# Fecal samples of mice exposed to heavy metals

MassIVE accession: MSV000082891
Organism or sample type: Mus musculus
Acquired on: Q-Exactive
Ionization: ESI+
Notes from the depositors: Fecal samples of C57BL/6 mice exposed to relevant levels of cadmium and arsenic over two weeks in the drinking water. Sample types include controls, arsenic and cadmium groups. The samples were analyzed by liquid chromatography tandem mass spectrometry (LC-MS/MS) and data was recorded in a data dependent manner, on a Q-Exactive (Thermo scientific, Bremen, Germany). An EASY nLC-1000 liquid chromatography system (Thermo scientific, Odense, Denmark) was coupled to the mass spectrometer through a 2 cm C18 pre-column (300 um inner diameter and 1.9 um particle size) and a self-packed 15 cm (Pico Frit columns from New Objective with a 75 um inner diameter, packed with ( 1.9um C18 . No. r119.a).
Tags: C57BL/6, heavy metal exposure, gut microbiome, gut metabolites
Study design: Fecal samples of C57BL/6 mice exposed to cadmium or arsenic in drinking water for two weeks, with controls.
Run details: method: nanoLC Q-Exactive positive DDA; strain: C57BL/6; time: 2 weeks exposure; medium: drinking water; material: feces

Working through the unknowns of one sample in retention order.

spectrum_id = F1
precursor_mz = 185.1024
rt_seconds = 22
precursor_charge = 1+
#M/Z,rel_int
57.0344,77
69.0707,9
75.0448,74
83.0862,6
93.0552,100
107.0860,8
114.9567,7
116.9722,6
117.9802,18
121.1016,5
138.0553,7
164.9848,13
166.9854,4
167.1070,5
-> Ion formula probably C6H17O6+.
Peak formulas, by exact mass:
- 57.0344: C3H5O+ loss of C3H12O5
- 69.0707: C5H9+ loss of CH8O6
- 75.0448: C3H7O2+ loss of C3H10O4
- 93.0552: C3H9O3+ loss of C3H8O3

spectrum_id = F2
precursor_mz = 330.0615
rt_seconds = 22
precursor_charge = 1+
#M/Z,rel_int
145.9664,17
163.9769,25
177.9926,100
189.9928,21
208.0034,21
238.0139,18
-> Reads as iron adduct ion (FeC9H22O9+).

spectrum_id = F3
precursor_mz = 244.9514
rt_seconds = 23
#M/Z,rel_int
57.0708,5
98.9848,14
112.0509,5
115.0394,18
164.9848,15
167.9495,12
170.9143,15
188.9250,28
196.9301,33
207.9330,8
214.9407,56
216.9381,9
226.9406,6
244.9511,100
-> Neutral losses: H2O to 226.9406, CH2O to 214.9407, HPO3 to 164.9848.
